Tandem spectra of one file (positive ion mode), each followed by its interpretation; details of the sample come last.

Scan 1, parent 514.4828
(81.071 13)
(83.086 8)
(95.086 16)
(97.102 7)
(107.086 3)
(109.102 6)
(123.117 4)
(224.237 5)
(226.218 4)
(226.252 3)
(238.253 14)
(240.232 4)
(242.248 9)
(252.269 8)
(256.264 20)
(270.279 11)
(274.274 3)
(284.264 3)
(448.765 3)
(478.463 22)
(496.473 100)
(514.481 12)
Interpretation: Tentatively the lipid Cer 31:0;O3 (C31H63NO4, [M+H]+). RT 8.5 min.
Assigned peaks: 81.071 C6H9+; 83.086 C6H11+; 95.086 C7H11+; 97.102 C7H13+; 109.102 C8H13+; 224.237 C15H30N+; 238.253 C16H32N+; 240.232 C15H30NO+; 242.248 C15H32NO+; 252.269 C17H34N+; 256.264 C16H34NO+; 478.463 C31H60NO2+; 496.473 C31H62NO3+; 514.481 C31H64NO4+ precursor

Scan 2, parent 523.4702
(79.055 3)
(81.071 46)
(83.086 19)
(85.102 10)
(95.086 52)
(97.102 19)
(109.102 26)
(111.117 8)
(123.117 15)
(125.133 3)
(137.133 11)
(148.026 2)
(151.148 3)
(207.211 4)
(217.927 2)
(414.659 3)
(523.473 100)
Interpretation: Tentative composition C33H63O4+. RT 8.6 min.
Assigned peaks: 79.055 C6H7+; 81.071 C6H9+; 83.086 C6H11+; 85.102 C6H13+; 95.086 C7H11+; 97.102 C7H13+; 109.102 C8H13+; 111.117 C8H15+; 123.117 C9H15+; 125.133 C9H17+; 137.133 C10H17+; 151.148 C11H19+; 207.211 C15H27+; 523.473 C33H63O4+ precursor

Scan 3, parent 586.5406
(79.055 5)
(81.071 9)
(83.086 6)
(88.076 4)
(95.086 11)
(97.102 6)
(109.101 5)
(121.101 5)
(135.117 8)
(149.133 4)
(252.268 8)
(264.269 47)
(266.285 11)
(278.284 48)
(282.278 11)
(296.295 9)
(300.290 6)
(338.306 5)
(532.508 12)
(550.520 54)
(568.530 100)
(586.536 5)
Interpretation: Probably Cer 35:0;O4, C35H71NO5, as [M+H]+. RT 8.7 min.
Assigned peaks: 79.055 C6H7+; 81.071 C6H9+; 83.086 C6H11+; 88.076 C4H10NO+; 95.086 C7H11+; 97.102 C7H13+; 109.101 C8H13+; 121.101 C9H13+; 135.117 C10H15+; 149.133 C11H17+; 252.268 C17H34N+; 264.269 C18H34N+; 266.285 C18H36N+; 278.284 C19H36N+; 296.295 C19H38NO+; 300.290 C18H38NO2+; 532.508 C35H66NO2+; 550.520 C35H68NO3+; 568.530 C35H70NO4+; 586.536 C35H72NO5+ precursor

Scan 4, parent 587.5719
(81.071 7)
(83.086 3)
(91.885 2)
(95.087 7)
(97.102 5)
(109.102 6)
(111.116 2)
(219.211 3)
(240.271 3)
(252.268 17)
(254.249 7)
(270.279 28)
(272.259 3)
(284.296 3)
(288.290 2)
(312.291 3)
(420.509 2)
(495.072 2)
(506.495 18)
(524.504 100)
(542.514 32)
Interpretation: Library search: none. Ranked ion formulas (unconfirmed): C35H75N2O4+ (66% of fragment height). Under C35H75N2O4+: fragments: 542.514 C33H68NO4+, 524.504 C33H66NO3+, 506.495 C33H64NO2+, 270.279 C17H36NO+, 254.249 C16H32NO+, 252.268 C17H34N+, 109.102 C8H13+, 97.102 C7H13+, 95.087 C7H11+, 81.071 C6H9+. Precursor loses C2H7N to 542.514. RT 8.9 min.

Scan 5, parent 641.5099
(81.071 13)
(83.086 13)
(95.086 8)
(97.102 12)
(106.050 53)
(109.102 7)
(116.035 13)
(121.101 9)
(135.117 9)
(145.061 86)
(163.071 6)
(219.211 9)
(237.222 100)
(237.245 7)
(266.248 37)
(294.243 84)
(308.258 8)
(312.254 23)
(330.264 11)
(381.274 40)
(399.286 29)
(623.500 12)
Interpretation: Ion C36H69N2O7+, likely [M+H]+ of C36H68N2O7; structure open. Likely class: Carboxylic acids and derivatives. RT 8.9 min.
Assigned peaks: 81.071 C6H9+; 83.086 C6H11+; 95.086 C7H11+; 97.102 C7H13+; 106.050 C3H8NO3+; 109.102 C8H13+; 116.035 C4H6NO3+; 121.101 C9H13+; 135.117 C10H15+; 145.061 C5H9N2O3+; 163.071 C5H11N2O4+; 219.211 C16H27+; 237.222 C16H29O+; 266.248 C17H32NO+; 294.243 C18H32NO2+; 308.258 C19H34NO2+; 312.254 C18H34NO3+; 330.264 C18H36NO4+; 381.274 C21H37N2O4+; 399.286 C21H39N2O5+; 623.500 C36H67N2O6+
Chance of each structure for C36H68N2O7 [M+H]+: CC(C)CCCCCCCCCCCC(=O)OC(CCCCCCCCCCC(C)C)CC(=O)NCC(=O)NC(CO)C(=O)O (10%); Topostin D (D640), CCCCCCCCCCCCCC(CC(=O)NCC(=O)NC(CO)C(=O)O)OC(=O)CCCCCCCCCCCC(C)C (8%); other (82%)

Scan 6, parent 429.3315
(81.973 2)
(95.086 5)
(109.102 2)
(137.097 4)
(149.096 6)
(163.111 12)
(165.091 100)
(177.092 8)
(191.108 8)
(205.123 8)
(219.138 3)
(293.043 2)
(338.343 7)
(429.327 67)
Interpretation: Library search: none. Ranked ion formulas (unconfirmed): C23H45N2O5+ (78% of fragment height). Top candidate: [M+H]+ of C23H44N2O5. Under C23H45N2O5+: assigned ions: 338.343 C22H44NO+, 205.123 C13H17O2+, 191.108 C12H15O2+, 177.092 C11H13O2+, 165.091 C10H13O2+, 163.111 C11H15O+, 149.096 C10H13O+, 137.097 C9H13O+, 95.086 C7H11+. RT 9.0 min.

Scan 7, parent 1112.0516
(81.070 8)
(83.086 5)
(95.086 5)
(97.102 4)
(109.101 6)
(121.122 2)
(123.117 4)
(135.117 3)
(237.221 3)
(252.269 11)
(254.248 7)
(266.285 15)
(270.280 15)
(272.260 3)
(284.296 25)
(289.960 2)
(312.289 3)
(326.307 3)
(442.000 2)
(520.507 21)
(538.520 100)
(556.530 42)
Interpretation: Tentative composition C68H139N2O8+. Some main peaks are unassigned, so the spectrum may be mixed. RT 9.1 min.

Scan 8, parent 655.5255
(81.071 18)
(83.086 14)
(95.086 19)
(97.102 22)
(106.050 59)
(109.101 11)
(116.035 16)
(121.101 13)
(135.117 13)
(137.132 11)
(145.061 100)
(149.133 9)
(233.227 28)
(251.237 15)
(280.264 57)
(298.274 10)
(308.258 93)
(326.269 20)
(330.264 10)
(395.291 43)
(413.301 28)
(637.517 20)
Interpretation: Ion C37H71N2O7+, likely [M+H]+ of C37H70N2O7; structure open. RT 9.1 min.
Assigned peaks: 81.071 C6H9+; 83.086 C6H11+; 95.086 C7H11+; 97.102 C7H13+; 106.050 C3H8NO3+; 109.101 C8H13+; 116.035 C4H6NO3+; 121.101 C9H13+; 135.117 C10H15+; 137.132 C10H17+; 145.061 C5H9N2O3+; 149.133 C11H17+; 233.227 C17H29+; 251.237 C17H31O+; 280.264 C18H34NO+; 298.274 C18H36NO2+; 308.258 C19H34NO2+; 326.269 C19H36NO3+; 330.264 C18H36NO4+; 395.291 C22H39N2O4+; 413.301 C22H41N2O5+; 637.517 C37H69N2O6+
Chance of each structure for C37H70N2O7 [M+H]+: CC(C)CCCCCCCCCCCC(=O)OC(CCCCCCCCCCCC(C)C)CC(=O)NCC(=O)NC(CO)C(=O)O (30%); NAGlySer 15:0/17:0, CCCCCCCCCCCCCCC(=O)OC(CCCCCCCC)CCCCCCCC(=O)NCC(=O)NC(CO)C(=O)O (3%); other (67%)

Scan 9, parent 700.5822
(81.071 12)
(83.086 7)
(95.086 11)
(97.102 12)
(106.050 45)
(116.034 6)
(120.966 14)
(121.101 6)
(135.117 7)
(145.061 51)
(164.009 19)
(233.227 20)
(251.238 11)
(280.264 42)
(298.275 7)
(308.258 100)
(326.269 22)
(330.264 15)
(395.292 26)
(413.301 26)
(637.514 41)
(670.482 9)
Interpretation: Ion C39H78N3O7+, likely [M+NH4]+ of C39H74N2O7; structure open. Likely class: Carboxylic acids and derivatives. RT 9.1 min.
Assigned peaks: 81.071 C6H9+; 83.086 C6H11+; 95.086 C7H11+; 97.102 C7H13+; 106.050 C3H8NO3+; 116.034 C4H6NO3+; 121.101 C9H13+; 135.117 C10H15+; 145.061 C5H9N2O3+; 233.227 C17H29+; 251.238 C17H31O+; 280.264 C18H34NO+; 298.275 C18H36NO2+; 308.258 C19H34NO2+; 326.269 C19H36NO3+; 330.264 C18H36NO4+; 413.301 C22H41N2O5+
Chance of each structure for C39H74N2O7 [M+NH4]+: CC(C)CCCCCCCCCCCCCC(=O)OC(CCCCCCCCCCCC(C)C)CC(=O)NCC(=O)NC(CO)C(=O)O (28%); CCCCCCCCCCCCCCCCC(=O)OC(CCCCCCCC)CCCCCCCC(=O)NCC(=O)NC(CO)C(=O)O (11%); other (61%)

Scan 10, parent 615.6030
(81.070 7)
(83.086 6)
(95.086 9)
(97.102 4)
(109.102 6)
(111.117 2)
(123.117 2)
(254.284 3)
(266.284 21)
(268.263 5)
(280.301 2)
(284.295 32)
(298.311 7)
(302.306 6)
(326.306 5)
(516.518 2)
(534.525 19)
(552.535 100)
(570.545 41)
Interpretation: Tentative composition C37H79N2O4+. RT 9.3 min.
Assigned peaks: 81.070 C6H9+; 83.086 C6H11+; 95.086 C7H11+; 109.102 C8H13+; 266.284 C18H36N+; 284.295 C18H38NO+; 298.311 C19H40NO+; 302.306 C18H40NO2+; 326.306 C20H40NO2+; 534.525 C35H68NO2+; 552.535 C35H70NO3+; 570.545 C35H72NO4+

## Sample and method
Organism: Mus musculus
Mass spectrometer: Q Exactive
Time: day 75
Material: feces
Treatment: iron-deficient diet
Extract: methanol-water (4:1)
Health: healthy
Method: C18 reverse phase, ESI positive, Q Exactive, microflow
Diet phase: returned to normal diet
Project: 09182020 Mouse diet study microflow
